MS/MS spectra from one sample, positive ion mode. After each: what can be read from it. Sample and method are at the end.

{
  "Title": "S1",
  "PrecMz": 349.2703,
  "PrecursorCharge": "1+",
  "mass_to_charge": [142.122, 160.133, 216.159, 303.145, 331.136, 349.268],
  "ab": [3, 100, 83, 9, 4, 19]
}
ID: By mass alone: 160.133 C8H18NO2+. Tentative formulas, best first: C17H37N2O5+, score 0.10. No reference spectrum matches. RT = 89 s

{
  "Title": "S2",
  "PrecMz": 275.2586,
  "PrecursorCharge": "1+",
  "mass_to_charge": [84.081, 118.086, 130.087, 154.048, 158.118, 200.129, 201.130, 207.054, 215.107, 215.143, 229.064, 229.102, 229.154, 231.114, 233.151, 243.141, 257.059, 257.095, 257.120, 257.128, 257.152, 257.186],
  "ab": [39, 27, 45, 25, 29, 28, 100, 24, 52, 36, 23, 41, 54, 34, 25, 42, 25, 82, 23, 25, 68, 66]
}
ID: No formula scored well. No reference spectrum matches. RT = 88 s

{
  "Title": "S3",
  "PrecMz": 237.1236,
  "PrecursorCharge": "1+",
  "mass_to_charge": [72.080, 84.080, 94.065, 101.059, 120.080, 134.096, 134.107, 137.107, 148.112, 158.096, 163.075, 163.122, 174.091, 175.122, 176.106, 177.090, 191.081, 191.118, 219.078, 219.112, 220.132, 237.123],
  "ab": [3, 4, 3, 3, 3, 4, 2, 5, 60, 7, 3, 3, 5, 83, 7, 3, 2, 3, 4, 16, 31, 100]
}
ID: Ion formula C12H17N2O3+; adduct and structure open. RT = 120 s.
Fragment ions: 72.080: C4H10N+; 84.080: C5H10N+; 101.059: C5H9O2+; 134.096: C9H12N+; 137.107: C8H13N2+; 148.112: C10H14N+; 158.096: C11H12N+; 174.091: C11H12NO+; 175.122: C11H15N2+; 176.106: C11H14NO+; 219.112: C12H15N2O2+; 237.123: precursor
Possible structures for C12H18N2O4 [M+H-H2O]+ (probability): pyrraline, NC(CCCCn1c(C=O)ccc1CO)C(=O)O (25%); something else (75%)

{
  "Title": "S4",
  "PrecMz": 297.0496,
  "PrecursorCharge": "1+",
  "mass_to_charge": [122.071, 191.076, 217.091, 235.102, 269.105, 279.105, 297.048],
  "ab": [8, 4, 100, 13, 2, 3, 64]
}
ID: Precursor loses SO3 to 217.091. By mass alone: 122.071 C6H8N3+. No formula scored well. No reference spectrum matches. RT = 67 s

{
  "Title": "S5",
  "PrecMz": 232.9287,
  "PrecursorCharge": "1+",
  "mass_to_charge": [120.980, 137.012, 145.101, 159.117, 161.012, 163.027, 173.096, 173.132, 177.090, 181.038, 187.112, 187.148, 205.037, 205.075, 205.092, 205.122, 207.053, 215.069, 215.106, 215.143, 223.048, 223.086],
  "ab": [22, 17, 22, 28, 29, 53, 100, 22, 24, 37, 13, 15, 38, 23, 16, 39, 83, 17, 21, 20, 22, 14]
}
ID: No formula scored well. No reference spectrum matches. RT = 45 s

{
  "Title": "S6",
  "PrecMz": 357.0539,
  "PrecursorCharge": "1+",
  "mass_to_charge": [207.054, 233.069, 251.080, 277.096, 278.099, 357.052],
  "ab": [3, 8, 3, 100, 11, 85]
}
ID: Precursor loses SO3 to 277.096. Tentative formulas, best first: C17H13N2O5S+, score 0.47. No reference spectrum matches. RT = 40 s

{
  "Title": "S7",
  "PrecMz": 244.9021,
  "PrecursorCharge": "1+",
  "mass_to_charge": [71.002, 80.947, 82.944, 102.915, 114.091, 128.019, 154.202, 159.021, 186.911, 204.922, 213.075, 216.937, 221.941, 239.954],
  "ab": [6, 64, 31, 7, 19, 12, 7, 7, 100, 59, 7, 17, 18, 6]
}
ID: Reads as inorganic or metal-containing ion. RT = 35 s

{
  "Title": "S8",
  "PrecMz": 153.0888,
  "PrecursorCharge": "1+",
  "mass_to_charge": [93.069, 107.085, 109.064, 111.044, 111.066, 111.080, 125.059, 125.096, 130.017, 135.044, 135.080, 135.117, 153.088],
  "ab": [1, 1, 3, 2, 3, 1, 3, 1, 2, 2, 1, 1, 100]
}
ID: By mass alone: 135.080 C9H11O+, 125.096 C8H13O+, 125.059 C7H9O2+, 111.080 C7H11O+, 111.066 C4H7N4+, 111.044 C6H7O2+, 109.064 C7H9O+, 107.085 C8H11+, 93.069 C7H9+. No formula scored well. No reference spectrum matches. RT = 83 s

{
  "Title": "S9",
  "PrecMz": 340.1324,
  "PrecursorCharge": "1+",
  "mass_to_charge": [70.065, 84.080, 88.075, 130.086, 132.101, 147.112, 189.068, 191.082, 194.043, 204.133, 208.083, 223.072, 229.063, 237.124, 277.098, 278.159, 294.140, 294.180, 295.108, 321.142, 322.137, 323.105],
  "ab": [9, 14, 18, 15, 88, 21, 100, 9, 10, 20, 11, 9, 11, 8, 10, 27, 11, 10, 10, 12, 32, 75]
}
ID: Likely formula C15H21N3O4S ([M+H]+, ion C15H22N3O4S+). RT = 113 s.
Fragment ions: 70.065: C4H8N+; 84.080: C5H10N+; 88.075: C4H10NO+; 130.086: C6H12NO2+; 132.101: C6H14NO2+; 147.112: C6H15N2O2+; 189.068: C7H13N2O2S+; 191.082: C10H11N2O2+; 204.133: C8H18N3O3+; 208.083: C10H12N2O3+•; 229.063: C9H13N2O3S+; 323.105: C15H19N2O4S+
Possible structures for C15H21N3O4S [M+H]+ (probability): CC1(C)SC(CNC(=O)C(N)c2ccc(O)cc2)NC1C(=O)O (49%); something else (51%)

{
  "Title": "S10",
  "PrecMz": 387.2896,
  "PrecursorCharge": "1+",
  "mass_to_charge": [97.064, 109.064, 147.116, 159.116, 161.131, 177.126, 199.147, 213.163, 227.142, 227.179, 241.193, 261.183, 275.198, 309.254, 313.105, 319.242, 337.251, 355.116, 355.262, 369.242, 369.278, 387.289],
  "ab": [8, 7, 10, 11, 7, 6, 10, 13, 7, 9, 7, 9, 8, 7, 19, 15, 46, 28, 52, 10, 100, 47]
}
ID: [M+H-2H2O]+ of C25H42O5; a weak lead is Cholic Acid, Methyl Ester, COC(=O)CCC(C)C1CCC2C3C(O)CC4CC(O)CCC4(C)C3CC(O)C12C or something close to it. Likely class: Steroids and steroid derivatives. RT = 14 s.
Fragment ions: 97.064: C6H9O+; 109.064: C7H9O+; 147.116: C11H15+; 159.116: C12H15+; 161.131: C12H17+; 199.147: C15H19+; 213.163: C16H21+; 227.142: C16H19O+; 227.179: C17H23+; 241.193: C18H25+; 261.183: C17H25O2+; 319.242: C24H31+; 337.251: C24H33O+; 355.262: C24H35O2+; 369.278: C25H37O2+; 387.289: precursor

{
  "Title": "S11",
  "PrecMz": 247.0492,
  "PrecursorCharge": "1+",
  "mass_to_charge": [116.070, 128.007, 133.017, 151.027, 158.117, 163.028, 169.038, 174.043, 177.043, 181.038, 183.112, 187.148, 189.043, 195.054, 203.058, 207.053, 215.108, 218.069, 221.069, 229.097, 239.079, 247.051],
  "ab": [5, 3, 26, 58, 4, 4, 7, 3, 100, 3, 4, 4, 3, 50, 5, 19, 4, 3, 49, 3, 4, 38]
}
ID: Tentative formulas, best first: C7H11N4O4S+, score 0.11. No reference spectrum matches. RT = 97 s

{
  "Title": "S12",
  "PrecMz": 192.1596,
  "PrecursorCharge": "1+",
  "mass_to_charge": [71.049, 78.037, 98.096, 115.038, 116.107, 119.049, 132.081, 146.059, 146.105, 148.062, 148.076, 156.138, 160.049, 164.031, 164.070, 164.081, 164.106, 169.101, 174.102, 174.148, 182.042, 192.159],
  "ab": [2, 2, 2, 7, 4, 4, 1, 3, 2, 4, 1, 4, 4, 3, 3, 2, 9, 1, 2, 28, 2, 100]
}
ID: Likely formula C9H21NO3 ([M+H]+, ion C9H22NO3+). RT = 50 s

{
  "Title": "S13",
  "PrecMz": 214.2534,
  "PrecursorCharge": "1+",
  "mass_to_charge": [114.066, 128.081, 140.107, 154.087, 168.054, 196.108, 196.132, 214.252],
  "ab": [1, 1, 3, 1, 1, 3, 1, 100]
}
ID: Tentative composition C14H32N+. This scan alone may not settle the call. RT = 55 s

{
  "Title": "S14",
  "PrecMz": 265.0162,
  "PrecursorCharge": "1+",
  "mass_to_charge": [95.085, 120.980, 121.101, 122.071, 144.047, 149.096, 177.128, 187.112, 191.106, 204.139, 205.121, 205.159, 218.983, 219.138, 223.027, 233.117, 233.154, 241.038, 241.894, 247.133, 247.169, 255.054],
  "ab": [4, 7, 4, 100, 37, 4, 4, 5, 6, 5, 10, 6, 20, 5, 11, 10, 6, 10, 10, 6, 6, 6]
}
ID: Reads as inorganic or metal-containing ion. This scan alone may not settle the call. RT = 46 s

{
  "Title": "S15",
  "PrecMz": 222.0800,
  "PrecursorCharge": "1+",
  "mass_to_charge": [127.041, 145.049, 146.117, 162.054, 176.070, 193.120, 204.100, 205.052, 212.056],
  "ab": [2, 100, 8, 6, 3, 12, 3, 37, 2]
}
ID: Ion formula C8H16NO4S+; adduct and structure open. This scan alone may not settle the call. RT = 55 s.
Fragment ions: 145.049: C6H9O4+; 205.052: C8H13O4S+

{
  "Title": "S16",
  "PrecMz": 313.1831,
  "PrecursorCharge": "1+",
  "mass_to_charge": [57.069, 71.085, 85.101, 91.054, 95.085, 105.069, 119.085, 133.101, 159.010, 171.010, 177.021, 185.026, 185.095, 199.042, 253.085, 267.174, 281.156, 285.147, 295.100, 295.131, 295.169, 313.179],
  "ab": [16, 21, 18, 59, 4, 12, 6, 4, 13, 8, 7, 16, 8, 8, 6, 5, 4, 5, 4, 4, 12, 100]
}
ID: By mass alone: 133.101 C10H13+, 119.085 C9H11+, 105.069 C8H9+, 95.085 C7H11+, 91.054 C7H7+, 85.101 C6H13+, 71.085 C5H11+, 57.069 C4H9+. Often a marker: 91.054 (benzyl or tropylium); isomers are possible. Tentative formulas, best first: C17H29O3S+, score 0.32. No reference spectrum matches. RT = 30 s

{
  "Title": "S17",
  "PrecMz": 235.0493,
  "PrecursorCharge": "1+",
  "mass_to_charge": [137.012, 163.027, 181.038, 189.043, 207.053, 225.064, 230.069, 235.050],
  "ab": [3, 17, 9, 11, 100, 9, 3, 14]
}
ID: Reads as metal adduct ion. RT = 60 s

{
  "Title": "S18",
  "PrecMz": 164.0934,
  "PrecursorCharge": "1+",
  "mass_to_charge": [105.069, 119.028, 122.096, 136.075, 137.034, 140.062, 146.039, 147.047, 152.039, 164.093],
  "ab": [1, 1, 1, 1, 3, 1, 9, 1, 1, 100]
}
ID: By mass alone: 136.075 C8H10NO+, 122.096 C8H12N+, 105.069 C8H9+. No formula scored well. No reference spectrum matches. RT = 63 s

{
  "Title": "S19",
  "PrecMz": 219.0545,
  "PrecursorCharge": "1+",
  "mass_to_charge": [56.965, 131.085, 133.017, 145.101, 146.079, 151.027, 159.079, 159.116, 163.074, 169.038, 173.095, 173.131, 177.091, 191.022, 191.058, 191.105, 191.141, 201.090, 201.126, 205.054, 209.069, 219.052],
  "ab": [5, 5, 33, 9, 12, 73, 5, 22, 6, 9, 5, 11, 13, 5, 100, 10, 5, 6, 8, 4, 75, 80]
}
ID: Likely calcium adduct ion: CaC7H15O5+. RT = 80 s

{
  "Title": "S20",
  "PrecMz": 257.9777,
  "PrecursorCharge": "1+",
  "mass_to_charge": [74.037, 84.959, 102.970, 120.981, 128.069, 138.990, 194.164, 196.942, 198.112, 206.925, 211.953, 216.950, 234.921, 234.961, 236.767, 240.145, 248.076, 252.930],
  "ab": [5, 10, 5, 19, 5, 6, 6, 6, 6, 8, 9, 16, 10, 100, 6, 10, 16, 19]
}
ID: Reads as inorganic or metal-containing ion. RT = 43 s

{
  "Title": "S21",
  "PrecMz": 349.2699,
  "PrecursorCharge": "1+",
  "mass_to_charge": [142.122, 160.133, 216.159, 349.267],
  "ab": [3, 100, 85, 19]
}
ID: By mass alone: 160.133 C8H18NO2+. Tentative formulas, best first: C17H37N2O5+, score 0.49. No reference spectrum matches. RT = 39 s

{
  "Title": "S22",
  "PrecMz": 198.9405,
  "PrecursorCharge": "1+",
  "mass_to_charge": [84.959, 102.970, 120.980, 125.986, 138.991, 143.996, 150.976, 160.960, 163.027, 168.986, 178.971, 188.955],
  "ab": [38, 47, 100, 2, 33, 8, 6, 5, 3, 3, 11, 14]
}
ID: Reads as inorganic or metal-containing ion. RT = 46 s

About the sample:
Source given for the study: environmental samples
Mass spectrometer: LTQ Orbitrap Elite
Sample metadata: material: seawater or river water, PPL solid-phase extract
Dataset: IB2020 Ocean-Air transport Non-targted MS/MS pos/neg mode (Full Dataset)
